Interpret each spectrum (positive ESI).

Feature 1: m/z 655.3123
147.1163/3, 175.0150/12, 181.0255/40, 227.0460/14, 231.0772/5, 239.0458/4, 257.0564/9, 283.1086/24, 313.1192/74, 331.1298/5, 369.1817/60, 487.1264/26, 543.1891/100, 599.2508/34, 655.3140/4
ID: Precursor loses C4H8 to 599.2508. Formula candidates: C40H44N2NaO5+ (score 0.32, explains 100%). RT = 174 s

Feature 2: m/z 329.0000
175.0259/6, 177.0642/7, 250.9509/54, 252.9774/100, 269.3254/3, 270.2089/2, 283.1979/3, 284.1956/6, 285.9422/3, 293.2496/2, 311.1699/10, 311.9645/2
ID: Composition C10H14KN2O4S2+; not identified further. A better scan would help confirm this. RT = 143 s

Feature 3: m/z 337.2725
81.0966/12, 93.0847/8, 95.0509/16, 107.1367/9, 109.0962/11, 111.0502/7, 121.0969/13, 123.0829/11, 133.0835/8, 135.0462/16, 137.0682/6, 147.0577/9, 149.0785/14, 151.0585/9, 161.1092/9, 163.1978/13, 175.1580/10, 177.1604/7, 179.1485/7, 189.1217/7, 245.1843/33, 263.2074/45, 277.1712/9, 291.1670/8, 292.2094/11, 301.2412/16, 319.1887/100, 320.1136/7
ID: Composition C21H37O3+; not identified further. A better scan would help confirm this. Much of the strong signal is not assigned to this ion. RT = 180 s

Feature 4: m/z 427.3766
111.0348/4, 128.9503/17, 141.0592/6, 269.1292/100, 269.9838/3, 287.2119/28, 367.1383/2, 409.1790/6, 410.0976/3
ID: Composition C26H51O4+; not identified further. A better scan would help confirm this. Much of the strong signal is not assigned to this ion. RT = 43 s

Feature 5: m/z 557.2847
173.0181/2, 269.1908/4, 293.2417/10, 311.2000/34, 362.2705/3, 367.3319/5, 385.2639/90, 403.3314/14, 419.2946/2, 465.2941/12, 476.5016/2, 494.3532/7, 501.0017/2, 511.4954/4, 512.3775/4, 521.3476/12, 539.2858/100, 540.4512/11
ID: Ion formula probably C28H46O9P+. A better scan would help confirm this. Much of the strong signal is not assigned to this ion. RT = 179 s

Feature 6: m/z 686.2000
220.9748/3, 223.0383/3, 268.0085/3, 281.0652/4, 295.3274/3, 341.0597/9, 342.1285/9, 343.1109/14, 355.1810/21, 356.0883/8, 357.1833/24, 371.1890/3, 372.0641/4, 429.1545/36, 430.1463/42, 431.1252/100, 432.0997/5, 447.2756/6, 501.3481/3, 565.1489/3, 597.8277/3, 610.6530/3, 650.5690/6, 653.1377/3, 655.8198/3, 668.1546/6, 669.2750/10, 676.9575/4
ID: Formula candidates: C40H32NO10+ (score 0.18, explains 74%). RT = 59 s

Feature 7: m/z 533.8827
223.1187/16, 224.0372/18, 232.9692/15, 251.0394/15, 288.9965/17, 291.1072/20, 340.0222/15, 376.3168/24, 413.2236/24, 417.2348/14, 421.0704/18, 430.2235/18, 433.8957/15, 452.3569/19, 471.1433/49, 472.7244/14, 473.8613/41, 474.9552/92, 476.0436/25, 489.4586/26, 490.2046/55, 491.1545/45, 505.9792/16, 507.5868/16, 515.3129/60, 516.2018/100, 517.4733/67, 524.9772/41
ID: Reads as inorganic or metal-containing ion. A better scan would help confirm this. Confidence 0.78. RT = 72 s

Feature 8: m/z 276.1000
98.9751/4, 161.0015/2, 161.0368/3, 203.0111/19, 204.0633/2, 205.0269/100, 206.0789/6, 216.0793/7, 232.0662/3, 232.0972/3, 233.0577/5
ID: Formula candidates: C10H18N3O4S+ (score 0.58, explains 63%). The first would be C10H17N3O4S as [M+H]+. Assuming C10H18N3O4S+: fragment formulas: 233.0577 C8H13N2O4S+, 216.0793 C8H14N3O2S+, 205.0269 C6H9N2O4S+, 203.0111 C6H7N2O4S+. RT = 87 s

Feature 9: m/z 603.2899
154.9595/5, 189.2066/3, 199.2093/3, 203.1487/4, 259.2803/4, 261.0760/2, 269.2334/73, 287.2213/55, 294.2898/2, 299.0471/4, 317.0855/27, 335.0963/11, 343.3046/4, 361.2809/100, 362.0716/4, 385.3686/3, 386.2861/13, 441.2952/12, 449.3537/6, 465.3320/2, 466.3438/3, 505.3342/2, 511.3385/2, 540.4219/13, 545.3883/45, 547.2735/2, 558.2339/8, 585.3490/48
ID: Ion formula probably C29H48O11P+. A better scan would help confirm this. RT = 173 s

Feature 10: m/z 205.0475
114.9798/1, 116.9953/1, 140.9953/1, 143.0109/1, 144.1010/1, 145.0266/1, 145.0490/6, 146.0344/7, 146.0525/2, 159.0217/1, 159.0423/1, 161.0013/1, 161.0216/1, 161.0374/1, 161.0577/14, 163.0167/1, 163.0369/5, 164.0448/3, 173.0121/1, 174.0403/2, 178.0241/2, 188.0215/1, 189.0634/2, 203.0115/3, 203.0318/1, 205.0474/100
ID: Precursor loses C2H2O to 163.0369, CO2 to 161.0577. RT = 159 s

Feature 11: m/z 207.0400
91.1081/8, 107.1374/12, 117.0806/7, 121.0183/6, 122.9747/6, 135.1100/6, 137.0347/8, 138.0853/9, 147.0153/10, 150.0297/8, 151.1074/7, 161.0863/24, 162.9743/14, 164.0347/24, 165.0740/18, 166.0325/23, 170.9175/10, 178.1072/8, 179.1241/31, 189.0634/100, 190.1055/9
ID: Precursor loses HNCO to 164.0347. RT = 34 s

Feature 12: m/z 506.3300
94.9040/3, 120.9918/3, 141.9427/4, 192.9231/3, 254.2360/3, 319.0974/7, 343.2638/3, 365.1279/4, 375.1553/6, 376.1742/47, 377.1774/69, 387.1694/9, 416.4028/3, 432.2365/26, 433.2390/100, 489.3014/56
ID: Unassigned. RT = 172 s

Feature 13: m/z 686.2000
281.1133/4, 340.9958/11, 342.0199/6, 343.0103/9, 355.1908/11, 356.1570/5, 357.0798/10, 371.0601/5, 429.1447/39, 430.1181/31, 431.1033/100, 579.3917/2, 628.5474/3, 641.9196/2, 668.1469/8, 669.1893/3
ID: Formula candidates: C24H42NNaO18P+ (score 0.16, explains 80%). RT = 123 s

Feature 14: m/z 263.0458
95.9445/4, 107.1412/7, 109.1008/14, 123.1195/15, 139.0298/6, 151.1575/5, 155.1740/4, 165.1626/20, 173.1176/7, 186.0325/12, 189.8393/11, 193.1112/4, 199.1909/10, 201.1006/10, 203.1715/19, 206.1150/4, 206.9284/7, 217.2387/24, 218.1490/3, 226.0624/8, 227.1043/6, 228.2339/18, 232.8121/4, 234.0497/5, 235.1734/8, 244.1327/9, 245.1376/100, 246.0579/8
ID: No confident match or formula. RT = 168 s

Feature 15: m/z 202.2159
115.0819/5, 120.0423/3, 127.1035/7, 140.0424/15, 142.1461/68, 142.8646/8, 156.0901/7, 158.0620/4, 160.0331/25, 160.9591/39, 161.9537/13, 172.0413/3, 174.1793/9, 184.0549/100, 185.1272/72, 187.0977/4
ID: Ion formula probably C12H28NO+. Much of the strong signal is not assigned to this ion. RT = 159 s

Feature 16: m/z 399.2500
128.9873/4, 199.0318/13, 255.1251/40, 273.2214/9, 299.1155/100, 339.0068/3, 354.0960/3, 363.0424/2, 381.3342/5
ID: Composition C18H40O7P+; not identified further. A better scan would help confirm this. Much of the strong signal is not assigned to this ion. RT = 122 s

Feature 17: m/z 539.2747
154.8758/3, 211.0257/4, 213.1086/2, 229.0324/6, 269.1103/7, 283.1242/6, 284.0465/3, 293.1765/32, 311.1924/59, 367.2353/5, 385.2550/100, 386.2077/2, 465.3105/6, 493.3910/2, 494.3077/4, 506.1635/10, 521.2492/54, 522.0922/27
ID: Ion formula probably C28H44O8P+. Another ion of the same compound would help confirm this. RT = 178 s

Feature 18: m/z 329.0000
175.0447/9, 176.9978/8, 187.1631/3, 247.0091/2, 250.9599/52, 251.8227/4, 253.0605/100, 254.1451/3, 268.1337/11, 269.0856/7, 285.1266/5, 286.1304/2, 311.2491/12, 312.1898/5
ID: Ion formula probably C10H14KN2O4S2+. A better scan would help confirm this. RT = 77 s

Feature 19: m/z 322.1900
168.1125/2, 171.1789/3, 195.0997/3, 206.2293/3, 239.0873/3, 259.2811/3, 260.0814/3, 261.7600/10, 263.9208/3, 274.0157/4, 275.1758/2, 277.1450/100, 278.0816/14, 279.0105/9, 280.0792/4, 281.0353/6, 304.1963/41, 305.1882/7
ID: Ion formula probably C20H24N3O+. Confidence 0.66. RT = 127 s.
Peak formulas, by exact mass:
277.1450: C19H19NO+•

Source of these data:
Organism or sample type: Mus musculus
Acquired on: LTQ Orbitrap Velos
Study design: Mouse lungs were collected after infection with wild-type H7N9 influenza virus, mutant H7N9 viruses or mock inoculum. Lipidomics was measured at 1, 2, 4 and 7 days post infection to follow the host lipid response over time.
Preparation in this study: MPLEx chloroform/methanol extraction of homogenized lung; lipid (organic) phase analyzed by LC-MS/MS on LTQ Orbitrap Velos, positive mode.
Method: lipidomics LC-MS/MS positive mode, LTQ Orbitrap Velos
Time: 2 days
Material: lung
Dataset: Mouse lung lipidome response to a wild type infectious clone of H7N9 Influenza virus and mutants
